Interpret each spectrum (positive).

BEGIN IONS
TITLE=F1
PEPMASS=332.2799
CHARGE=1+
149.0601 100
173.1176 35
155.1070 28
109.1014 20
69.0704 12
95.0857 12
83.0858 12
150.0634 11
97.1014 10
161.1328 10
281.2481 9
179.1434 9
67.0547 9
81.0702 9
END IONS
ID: Ion formula C18H38NO4+; adduct and structure open. Class: Fatty Acyls. (p = 0.99). Eluted at 4.3 min.

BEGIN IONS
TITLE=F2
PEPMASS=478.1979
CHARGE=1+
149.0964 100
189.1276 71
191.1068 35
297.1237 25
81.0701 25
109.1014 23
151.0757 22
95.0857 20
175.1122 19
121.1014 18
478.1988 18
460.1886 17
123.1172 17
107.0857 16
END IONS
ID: Neutral losses: H2O to 460.1886. Ion C26H28N3O6+, likely [M+H]+ of C26H27N3O6; structure open. A better scan would help confirm this. (p = 0.72). Eluted at 4.4 min.

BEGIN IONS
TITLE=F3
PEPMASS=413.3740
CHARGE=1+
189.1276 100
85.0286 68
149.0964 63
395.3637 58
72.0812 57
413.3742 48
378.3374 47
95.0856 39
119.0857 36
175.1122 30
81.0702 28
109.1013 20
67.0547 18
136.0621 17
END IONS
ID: Neutral losses: H2O to 395.3637, H2O + NH3 to 378.3374. Tentative composition C24H49N2O3+. A better scan would help confirm this. (p = 0.72). Eluted at 4.5 min.

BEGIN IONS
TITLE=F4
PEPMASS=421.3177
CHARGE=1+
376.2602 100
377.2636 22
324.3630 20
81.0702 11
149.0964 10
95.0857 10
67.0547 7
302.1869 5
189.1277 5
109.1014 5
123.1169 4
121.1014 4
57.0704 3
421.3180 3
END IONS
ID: Neutral losses: C2H7N to 376.2602. Tentative composition C23H41N4O3+. A better scan would help confirm this. (p = 0.84). Eluted at 4.5 min.

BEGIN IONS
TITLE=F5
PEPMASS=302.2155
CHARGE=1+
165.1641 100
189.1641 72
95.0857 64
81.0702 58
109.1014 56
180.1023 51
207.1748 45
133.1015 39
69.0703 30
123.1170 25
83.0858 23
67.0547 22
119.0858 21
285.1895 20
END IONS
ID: Neutral losses: NH3 to 285.1895. Tentative composition C16H32NO2S+. A better scan would help confirm this. (p = 0.78). Eluted at 4.3 min.

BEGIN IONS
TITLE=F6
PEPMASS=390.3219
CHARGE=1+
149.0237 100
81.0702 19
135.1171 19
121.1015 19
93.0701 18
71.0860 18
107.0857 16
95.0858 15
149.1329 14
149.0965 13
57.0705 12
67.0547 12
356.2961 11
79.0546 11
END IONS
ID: Tentative composition C21H44NO5+. This spectrum alone may not be enough to confirm it. (p = 0.78). Eluted at 4.3 min.

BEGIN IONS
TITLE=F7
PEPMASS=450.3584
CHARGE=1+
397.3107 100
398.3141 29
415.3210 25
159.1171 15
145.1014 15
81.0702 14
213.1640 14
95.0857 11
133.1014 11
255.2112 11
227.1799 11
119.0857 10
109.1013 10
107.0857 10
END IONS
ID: Neutral losses: H2O + NH3 to 415.3210. Fragments: 415.3210 C27H43O3+, 397.3107 C27H41O2+, 159.1171 C12H15+. Ion C27H48NO4+, likely [M+NH4]+ of C27H44O4; structure open. Class: Steroids and steroid derivatives. (p = 0.90). Eluted at 4.2 min.
Structure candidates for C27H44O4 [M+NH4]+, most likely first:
17% 3beta,7alpha-Dihydroxy-5-cholestenoate, CC(CCCC(C)C1CCC2C3C(O)C=C4CC(O)CCC4(C)C3CCC12C)C(=O)O
3% CC(CCCC(C)C1CCC2C3=CCC4CC(O)CCC4(C)C3CC(O)C21C)C(=O)O (in silico)
80% other

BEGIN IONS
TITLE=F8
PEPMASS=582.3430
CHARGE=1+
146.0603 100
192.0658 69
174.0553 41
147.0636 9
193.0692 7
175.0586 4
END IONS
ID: Peaks explained: 192.0658 C10H10NO3+, 174.0553 C10H8NO2+, 146.0603 C9H8NO+. Tentative composition C34H48NO7+. (p = 0.51). Eluted at 4.5 min.

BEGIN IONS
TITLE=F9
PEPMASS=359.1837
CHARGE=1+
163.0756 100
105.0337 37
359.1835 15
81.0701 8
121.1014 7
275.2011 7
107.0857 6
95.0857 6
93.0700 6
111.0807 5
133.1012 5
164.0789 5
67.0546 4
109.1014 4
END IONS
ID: Fragments with one fitting formula: 107.0857 C8H11+, 95.0857 C7H11+, 81.0701 C6H9+. Formula candidates: C14H32O8P+ (88% of fragment height). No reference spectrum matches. Eluted at 4.2 min.

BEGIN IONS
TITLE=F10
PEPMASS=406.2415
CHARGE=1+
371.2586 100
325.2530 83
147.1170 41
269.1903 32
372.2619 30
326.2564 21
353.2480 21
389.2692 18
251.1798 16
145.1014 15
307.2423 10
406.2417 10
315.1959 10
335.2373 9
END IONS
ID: Fragments with one fitting formula: 147.1170 C11H15+, 145.1014 C11H13+. Formula: undetermined. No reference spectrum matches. Eluted at 4.6 min.

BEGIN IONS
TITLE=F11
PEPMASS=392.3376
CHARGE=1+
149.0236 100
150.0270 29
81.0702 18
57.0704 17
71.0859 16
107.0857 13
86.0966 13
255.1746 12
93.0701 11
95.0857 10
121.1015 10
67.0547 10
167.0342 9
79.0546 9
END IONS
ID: Fragments with one fitting formula: 81.0702 C6H9+, 71.0859 C5H11+, 57.0704 C4H9+. Formula: undetermined. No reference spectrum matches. Eluted at 4.2 min.

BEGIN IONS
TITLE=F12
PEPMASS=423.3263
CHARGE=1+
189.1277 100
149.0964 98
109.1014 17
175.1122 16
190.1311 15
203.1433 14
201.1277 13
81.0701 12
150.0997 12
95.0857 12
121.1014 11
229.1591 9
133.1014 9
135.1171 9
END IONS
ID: Assigned ions: 189.1277 C13H17O+, 175.1122 C12H15O+, 149.0964 C10H13O+, 109.1014 C8H13+. Tentative composition C29H43O2+. (p = 0.84). Eluted at 4.3 min.

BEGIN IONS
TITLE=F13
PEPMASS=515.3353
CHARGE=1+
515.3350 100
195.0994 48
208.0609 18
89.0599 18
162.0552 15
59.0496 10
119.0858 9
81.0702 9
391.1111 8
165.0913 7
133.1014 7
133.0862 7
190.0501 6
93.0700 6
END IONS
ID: Tentative composition C29H48NaO6+. A better scan would help confirm this. (p = 0.74). Eluted at 4.2 min.

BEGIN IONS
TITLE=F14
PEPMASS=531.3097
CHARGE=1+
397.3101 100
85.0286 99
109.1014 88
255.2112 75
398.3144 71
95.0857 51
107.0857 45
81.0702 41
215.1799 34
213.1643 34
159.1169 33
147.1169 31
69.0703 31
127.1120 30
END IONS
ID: Fragments with one fitting formula: 109.1014 C8H13+, 95.0857 C7H11+, 85.0286 C4H5O2+. Formula: undetermined. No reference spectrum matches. Eluted at 4.1 min.

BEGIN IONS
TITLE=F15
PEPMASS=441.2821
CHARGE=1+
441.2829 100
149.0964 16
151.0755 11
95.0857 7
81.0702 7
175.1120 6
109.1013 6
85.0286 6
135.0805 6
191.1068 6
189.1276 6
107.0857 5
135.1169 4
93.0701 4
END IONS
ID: Fragments with one fitting formula: 149.0964 C10H13O+, 95.0857 C7H11+, 81.0702 C6H9+. Formula: undetermined. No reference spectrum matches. Eluted at 4.1 min.

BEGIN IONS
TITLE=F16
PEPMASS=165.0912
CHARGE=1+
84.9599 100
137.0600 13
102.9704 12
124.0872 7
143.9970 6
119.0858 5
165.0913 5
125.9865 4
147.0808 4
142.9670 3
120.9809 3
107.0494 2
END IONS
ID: Neutral losses: C2H4 to 137.0600. Ion C10H13O2+, likely [M+H]+ of C10H12O2; structure open. Much of the strong signal is not assigned to this ion. Eluted at 4.5 min.

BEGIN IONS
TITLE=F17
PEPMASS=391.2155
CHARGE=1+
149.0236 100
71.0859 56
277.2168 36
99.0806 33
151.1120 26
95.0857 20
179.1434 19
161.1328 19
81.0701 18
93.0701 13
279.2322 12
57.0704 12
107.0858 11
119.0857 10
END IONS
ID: Fragments with one fitting formula: 151.1120 C10H15O+, 99.0806 C6H11O+, 71.0859 C5H11+. Formula candidates: C19H35O6S+ (100% of fragment height). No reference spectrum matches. Eluted at 4.2 min.

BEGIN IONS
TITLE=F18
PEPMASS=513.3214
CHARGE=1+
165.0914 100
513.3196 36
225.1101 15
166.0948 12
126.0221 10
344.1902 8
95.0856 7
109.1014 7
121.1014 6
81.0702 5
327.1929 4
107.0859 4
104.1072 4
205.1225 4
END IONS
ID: Ion C29H46NaO6+, likely [M+Na]+ of C29H46O6; structure open. Another ion of the same compound would help confirm this. (p = 0.83). Eluted at 4.4 min.

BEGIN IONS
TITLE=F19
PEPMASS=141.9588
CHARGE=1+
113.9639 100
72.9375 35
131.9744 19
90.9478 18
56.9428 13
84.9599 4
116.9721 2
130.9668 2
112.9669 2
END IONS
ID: Likely inorganic or metal-containing ion. (p = 0.80). Eluted at 4.2 min.

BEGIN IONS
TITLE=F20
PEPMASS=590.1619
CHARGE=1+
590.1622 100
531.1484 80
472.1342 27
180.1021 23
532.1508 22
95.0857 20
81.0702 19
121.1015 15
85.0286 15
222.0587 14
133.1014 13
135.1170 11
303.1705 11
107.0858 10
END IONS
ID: Fragments with one fitting formula: 95.0857 C7H11+, 85.0286 C4H5O2+, 81.0702 C6H9+. Formula: undetermined. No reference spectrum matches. Eluted at 4.2 min.

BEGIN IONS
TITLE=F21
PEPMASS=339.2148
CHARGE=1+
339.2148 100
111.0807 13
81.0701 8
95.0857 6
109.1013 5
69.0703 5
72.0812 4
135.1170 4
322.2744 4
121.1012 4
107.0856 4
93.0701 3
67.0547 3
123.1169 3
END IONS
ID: Ion C17H32NaO5+, likely [M+Na]+ of C17H32O5; structure open. A better scan would help confirm this. (p = 0.84). Eluted at 4.3 min.
Structure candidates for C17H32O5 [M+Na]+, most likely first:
9% CCC(CCC(C)O)COC(=O)CCCCCCCC(=O)O (in silico)
5% O=C(O)CCCCCCCC(=O)OCCCCCCCCO (in silico)
86% other

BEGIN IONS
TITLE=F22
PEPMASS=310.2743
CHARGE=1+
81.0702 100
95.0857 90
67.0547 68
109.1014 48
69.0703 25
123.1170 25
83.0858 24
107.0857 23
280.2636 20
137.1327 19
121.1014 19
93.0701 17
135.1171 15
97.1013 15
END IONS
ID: Neutral losses: CH2O to 280.2636. A weak lead: FA 18:3 methyl ester, C19H32O2, [M+NH4]+. (p = 0.56). Eluted at 4.5 min.

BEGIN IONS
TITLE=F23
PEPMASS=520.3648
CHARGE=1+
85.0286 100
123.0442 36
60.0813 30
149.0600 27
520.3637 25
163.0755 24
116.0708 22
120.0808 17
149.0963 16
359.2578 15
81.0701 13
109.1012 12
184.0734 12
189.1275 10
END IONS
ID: Ion C30H50NO6+, likely [M+H]+ of C30H49NO6; structure open. (p = 0.75). Eluted at 4.5 min.
Structure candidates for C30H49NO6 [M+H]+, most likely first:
18% C[N+](C)(C)CC(CC(=O)[O-])OC(=O)CCCCCC=CCCCCCCCCCc1cc(O)cc(O)c1 (in silico)
82% other

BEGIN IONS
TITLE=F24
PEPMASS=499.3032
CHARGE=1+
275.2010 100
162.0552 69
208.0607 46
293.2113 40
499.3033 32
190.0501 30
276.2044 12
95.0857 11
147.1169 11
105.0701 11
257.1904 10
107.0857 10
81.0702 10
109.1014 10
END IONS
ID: Fragments with one fitting formula: 147.1169 C11H15+, 105.0701 C8H9+, 95.0857 C7H11+. Formula: undetermined. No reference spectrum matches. Eluted at 4.1 min.

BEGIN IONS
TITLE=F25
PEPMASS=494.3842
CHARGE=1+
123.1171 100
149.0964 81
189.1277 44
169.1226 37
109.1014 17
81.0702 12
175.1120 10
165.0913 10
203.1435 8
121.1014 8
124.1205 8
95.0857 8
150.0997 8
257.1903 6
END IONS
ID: Assigned ions: 149.0964 C10H13O+, 123.1171 C9H15+. Ion C29H52NO5+, likely [M+NH4]+ of C29H48O5; structure open. (p = 0.88). Eluted at 4.6 min.

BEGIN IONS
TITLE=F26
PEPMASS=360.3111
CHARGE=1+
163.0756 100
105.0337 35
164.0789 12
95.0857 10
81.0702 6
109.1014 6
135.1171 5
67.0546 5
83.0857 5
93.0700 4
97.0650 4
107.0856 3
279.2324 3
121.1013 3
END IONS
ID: Fragments with one fitting formula: 109.1014 C8H13+, 95.0857 C7H11+, 81.0702 C6H9+. Formula candidates: C20H42NO4+ (94% of fragment height). Top candidate: [M+NH4]+ of C20H38O4. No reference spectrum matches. Eluted at 4.5 min.

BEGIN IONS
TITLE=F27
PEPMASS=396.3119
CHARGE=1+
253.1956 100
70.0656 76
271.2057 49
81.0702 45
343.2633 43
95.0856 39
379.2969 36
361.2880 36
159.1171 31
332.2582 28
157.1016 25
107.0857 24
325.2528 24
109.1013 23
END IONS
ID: Fragment formulas: 343.2633 C23H35O2+, 95.0856 C7H11+, 81.0702 C6H9+. Ion formula C23H42NO4+; adduct and structure open. Class: Steroids and steroid derivatives. (p = 0.91). Eluted at 4.1 min.

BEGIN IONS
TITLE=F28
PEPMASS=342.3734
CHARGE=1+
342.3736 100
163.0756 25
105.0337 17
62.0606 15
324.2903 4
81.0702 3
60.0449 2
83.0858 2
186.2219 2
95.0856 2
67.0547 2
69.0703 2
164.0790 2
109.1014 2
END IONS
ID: Tentative composition C22H48NO+. A better scan would help confirm this. Eluted at 4.6 min.

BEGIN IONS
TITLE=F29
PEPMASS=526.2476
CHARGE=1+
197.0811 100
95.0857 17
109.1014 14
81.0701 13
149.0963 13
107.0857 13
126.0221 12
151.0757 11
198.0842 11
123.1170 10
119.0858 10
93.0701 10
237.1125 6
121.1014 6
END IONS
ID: Fragments with one fitting formula: 109.1014 C8H13+, 95.0857 C7H11+, 81.0701 C6H9+. Formula candidates: C26H40NO8S+ (95% of fragment height). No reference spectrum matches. Eluted at 4.4 min.

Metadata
Species: Mus musculus
Instrument: Q Exactive
Preparation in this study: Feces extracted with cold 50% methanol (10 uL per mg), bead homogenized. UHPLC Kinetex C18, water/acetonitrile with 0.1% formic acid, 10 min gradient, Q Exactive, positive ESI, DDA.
Method: C18 positive mode DDA Q Exactive
Material: feces
Study: Maternal Infant Mouse Antibiotics
